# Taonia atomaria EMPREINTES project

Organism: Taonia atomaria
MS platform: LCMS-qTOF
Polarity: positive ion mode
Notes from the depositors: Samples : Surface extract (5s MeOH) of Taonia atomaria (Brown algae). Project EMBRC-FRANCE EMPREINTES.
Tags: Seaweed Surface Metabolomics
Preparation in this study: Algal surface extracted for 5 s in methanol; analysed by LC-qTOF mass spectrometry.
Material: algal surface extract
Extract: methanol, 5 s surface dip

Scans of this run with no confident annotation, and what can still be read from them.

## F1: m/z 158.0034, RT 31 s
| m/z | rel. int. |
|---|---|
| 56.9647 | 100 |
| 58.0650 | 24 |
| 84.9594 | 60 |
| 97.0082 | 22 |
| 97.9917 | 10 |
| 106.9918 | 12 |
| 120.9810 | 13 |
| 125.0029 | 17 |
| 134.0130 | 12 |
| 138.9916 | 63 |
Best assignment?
Probably not a sample metabolite as such: calcium adduct ion, CaC8H6O+. Confidence 0.54.

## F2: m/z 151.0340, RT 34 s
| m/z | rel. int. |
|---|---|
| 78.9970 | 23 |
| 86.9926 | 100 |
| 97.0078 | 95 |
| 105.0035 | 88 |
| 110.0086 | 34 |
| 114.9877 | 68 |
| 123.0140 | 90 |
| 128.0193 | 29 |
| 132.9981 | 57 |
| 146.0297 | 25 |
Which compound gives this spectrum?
Probably not a sample metabolite as such: magnesium adduct ion, MgC5H7N2O2+. This scan alone may not settle the call. Confidence 0.72.

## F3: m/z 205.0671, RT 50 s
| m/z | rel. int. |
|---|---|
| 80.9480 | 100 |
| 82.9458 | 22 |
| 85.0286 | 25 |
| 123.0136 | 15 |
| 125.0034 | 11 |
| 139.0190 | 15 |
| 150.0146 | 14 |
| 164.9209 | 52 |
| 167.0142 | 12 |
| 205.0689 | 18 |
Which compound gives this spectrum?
The ion is C6H14NaO6+. This scan alone may not settle the call. Much of the strong signal is not assigned to this ion.

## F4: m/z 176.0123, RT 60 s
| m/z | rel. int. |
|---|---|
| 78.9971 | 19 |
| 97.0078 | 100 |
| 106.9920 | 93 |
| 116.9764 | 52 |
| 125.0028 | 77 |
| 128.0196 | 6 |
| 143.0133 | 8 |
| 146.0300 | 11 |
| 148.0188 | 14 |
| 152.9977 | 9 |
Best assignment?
Ranked ion formulas (unconfirmed): C4H6N3O3S+ (71% of fragment height). If right, neutral C4H5N3O3S, [M+H]+. Under C4H6N3O3S+: main product ions: 148.0188 C3H6N3O2S+, 116.9764 C2HN2O2S+. Losses from the precursor: CO to 148.0188.

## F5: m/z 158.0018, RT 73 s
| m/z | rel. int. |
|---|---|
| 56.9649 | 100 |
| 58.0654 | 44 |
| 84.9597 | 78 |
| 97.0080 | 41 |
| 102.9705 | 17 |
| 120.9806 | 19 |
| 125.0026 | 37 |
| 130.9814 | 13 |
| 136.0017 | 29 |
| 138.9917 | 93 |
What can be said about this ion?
Probably not a sample metabolite as such: calcium adduct ion, CaC6H4N3+. Confidence 0.68.

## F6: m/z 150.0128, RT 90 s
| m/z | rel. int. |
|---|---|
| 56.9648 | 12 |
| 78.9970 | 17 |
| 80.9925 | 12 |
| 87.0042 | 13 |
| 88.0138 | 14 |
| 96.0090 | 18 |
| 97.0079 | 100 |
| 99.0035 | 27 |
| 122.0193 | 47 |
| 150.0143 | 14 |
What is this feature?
Losses from the precursor: CO to 122.0193.

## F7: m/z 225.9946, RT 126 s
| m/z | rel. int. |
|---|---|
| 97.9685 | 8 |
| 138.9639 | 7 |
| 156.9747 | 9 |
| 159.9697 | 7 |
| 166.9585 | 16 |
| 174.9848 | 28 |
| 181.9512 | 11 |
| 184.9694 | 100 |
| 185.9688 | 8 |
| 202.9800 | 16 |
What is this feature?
Likely inorganic or metal-containing ion. Confidence 0.80.

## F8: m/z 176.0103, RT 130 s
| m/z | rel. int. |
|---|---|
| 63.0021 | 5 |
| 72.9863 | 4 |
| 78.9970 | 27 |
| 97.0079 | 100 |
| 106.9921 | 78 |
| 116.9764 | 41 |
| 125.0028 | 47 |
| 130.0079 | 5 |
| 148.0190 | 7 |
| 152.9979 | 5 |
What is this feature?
Ranked ion formulas (unconfirmed): C4H6N3O3S+ (90% of fragment height); C5H7NO4P+ (46% of fragment height).

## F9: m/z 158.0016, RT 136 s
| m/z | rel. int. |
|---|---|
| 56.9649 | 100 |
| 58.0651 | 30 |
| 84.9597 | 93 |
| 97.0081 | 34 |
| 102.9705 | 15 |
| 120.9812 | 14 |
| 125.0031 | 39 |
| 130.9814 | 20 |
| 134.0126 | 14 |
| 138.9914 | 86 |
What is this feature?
Probably not a sample metabolite as such: calcium adduct ion, CaC6H4N3+. Confidence 0.68.

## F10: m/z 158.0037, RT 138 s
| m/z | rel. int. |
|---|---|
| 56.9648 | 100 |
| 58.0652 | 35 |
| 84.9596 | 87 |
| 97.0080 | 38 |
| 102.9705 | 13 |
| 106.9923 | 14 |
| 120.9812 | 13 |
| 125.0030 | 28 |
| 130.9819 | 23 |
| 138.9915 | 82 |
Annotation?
Probably not a sample metabolite as such: calcium adduct ion, CaC8H6O+. Confidence 0.54.

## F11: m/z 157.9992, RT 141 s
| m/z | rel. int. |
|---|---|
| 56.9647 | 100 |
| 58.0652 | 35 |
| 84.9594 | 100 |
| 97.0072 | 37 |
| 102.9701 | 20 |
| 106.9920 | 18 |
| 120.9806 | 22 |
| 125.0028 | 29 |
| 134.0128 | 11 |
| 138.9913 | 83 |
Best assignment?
Probably not a sample metabolite as such: calcium adduct ion, CaC6H7ONa+. Confidence 0.85.

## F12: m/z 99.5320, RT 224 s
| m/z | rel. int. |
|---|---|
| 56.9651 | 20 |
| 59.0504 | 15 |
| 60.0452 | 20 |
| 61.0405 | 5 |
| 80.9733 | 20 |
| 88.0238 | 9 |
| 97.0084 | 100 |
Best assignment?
No annotation.

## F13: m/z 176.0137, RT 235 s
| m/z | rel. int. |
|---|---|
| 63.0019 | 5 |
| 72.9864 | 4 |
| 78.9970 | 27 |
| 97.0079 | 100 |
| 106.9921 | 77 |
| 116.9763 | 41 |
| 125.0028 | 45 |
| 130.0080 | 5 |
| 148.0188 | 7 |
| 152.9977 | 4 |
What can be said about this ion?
Probably not a sample metabolite as such: calcium adduct ion, CaC8H8O2+. Confidence 0.65.

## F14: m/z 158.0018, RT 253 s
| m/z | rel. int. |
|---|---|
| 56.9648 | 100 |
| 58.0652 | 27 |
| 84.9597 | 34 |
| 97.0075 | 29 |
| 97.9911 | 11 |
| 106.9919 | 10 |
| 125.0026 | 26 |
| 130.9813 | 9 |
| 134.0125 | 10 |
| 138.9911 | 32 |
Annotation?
Probably not a sample metabolite as such: calcium adduct ion, CaC6H4N3+. Confidence 0.68.

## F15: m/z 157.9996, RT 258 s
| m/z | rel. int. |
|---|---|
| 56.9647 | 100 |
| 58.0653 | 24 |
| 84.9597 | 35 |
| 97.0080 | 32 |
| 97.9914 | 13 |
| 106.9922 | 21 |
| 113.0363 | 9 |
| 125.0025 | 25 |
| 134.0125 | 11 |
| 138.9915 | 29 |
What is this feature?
Probably not a sample metabolite as such: calcium adduct ion, CaC6H4N3+. Confidence 0.68.

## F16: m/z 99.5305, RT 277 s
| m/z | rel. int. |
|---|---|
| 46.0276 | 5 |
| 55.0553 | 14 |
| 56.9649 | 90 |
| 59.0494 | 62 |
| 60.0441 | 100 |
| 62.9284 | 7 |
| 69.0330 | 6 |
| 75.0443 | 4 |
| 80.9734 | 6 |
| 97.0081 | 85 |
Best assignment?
No annotation.

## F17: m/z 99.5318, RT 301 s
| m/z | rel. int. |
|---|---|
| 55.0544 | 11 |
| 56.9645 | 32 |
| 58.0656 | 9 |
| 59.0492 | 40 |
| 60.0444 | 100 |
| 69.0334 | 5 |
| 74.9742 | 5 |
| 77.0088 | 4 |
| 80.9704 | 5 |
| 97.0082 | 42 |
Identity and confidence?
Not annotated.

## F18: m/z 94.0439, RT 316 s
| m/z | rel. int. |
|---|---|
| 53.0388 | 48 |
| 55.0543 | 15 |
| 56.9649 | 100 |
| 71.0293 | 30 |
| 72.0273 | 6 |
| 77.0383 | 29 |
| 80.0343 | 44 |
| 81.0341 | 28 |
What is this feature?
No confident match or formula.

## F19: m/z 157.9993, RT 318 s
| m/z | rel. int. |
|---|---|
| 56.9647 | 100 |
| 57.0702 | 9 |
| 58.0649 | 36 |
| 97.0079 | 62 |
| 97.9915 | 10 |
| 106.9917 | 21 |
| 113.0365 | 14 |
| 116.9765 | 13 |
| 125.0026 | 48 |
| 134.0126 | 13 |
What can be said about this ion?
Probably not a sample metabolite as such: calcium adduct ion, CaC6H4N3+. Confidence 0.68.

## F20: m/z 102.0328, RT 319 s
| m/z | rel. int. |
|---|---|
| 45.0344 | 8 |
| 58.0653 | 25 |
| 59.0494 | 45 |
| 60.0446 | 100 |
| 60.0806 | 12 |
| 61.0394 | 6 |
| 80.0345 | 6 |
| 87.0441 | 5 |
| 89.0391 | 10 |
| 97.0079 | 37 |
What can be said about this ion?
Fragments with one fitting formula: 45.0344 C2H5O+.

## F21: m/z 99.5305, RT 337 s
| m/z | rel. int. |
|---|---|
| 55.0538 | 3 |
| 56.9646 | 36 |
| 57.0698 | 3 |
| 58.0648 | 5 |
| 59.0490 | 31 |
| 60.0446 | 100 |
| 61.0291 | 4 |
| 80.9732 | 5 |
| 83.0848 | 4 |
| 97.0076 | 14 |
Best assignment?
Not annotated.

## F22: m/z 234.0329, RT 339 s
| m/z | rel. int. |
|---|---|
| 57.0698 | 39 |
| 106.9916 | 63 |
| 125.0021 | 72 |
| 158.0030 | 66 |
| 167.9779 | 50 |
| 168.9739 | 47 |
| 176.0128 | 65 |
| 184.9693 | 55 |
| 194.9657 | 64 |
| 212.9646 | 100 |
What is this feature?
Unknown.

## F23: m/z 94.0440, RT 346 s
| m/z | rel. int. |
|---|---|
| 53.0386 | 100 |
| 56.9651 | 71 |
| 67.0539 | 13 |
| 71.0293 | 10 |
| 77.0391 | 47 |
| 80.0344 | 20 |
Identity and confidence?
Unknown.

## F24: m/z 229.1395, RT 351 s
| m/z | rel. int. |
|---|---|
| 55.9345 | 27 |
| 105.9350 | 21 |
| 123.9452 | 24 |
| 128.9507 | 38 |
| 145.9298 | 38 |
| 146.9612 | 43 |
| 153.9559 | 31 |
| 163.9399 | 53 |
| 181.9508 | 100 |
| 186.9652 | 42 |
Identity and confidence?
Likely inorganic or metal-containing ion. Confidence 0.80.

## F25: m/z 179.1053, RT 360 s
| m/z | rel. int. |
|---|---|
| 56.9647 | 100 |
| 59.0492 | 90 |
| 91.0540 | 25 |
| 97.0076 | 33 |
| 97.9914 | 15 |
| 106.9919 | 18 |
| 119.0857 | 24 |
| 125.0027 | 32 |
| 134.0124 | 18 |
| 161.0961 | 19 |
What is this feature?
Ion C11H15O2+, likely [M+H]+ of C11H14O2; structure open. Much of the strong signal is not assigned to this ion.

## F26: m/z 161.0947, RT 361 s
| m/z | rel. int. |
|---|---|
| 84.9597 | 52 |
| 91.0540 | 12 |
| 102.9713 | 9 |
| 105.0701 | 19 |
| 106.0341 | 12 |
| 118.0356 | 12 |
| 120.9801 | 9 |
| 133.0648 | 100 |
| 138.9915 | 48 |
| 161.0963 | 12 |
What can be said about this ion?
Ion formula probably C11H13O+. Confidence 0.81.
Annotated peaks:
91.0540: C7H7+ loss of C4H6O
105.0701: C8H9+ loss of C3H4O
133.0648: C9H9O+ loss of C2H4
161.0963: C11H13O+ precursor

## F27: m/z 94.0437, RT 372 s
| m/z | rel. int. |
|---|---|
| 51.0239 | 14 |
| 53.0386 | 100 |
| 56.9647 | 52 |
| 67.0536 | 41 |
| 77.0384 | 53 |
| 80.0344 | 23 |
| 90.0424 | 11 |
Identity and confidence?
Fragments with one fitting formula: 51.0239 C4H3+.

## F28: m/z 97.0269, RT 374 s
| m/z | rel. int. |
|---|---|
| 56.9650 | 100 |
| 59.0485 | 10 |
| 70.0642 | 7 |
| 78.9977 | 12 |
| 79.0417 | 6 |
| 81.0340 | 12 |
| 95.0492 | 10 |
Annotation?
No annotation.

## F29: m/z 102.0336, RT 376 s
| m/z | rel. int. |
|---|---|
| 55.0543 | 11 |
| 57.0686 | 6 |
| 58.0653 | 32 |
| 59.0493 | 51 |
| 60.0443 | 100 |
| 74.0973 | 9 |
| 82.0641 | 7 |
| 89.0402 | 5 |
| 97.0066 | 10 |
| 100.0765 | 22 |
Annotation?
No annotation.

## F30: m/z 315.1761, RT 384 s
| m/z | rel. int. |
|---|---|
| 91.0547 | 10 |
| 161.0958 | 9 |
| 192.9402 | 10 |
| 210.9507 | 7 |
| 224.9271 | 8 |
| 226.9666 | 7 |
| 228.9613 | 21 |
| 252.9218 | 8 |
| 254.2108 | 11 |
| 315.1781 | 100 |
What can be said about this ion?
Ion C14H28NaO6+, likely [M+Na]+ of C14H28O6; structure open.

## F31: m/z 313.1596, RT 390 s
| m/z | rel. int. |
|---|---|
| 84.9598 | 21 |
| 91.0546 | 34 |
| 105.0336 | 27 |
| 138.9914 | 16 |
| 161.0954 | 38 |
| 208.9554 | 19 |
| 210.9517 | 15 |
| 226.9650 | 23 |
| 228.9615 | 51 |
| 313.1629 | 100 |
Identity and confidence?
Fragments with one fitting formula: 91.0546 C7H7+.

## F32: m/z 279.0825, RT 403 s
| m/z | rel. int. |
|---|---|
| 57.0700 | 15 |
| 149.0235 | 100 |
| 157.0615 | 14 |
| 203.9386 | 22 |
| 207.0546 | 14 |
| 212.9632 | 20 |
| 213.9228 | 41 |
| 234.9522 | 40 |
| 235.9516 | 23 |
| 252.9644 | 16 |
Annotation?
Fragments with one fitting formula: 57.0700 C4H9+.

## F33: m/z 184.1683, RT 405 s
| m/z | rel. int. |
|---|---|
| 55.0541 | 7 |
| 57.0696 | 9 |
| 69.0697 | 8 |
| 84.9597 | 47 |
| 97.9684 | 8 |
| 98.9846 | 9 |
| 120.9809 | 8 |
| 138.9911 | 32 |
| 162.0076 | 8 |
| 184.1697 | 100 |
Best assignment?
Ion formula probably C11H22NO+.

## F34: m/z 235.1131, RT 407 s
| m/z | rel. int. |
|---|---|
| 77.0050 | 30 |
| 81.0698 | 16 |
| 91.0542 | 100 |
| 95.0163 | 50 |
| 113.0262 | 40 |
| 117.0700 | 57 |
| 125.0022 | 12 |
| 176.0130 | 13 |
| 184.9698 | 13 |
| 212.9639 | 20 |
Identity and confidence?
Ion formula probably C14H19OS+. Confidence 0.59.
Annotated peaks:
77.0050: C2H5OS+
81.0698: C6H9+
91.0542: C7H7+
117.0700: C9H9+
